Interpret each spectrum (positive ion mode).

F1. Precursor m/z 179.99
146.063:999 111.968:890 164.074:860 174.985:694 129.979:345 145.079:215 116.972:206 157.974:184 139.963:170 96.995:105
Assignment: Likely inorganic or metal-containing ion. A better scan would help confirm this. Retention 33 s.

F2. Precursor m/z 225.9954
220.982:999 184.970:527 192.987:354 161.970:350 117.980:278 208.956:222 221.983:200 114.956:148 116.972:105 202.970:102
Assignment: Likely inorganic or metal-containing ion. Retention 34 s.

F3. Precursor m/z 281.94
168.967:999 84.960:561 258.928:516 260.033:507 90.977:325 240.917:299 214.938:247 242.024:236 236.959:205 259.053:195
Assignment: Likely inorganic or metal-containing ion. Retention 35 s.

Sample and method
Source given for the study: environmental samples
Mass spectrometer: Q Exactive
Preparation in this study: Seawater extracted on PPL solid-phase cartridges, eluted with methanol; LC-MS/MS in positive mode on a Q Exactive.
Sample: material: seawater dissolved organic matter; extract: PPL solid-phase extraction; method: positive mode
Project: Marine DOM Hawaii K-Bay Survey
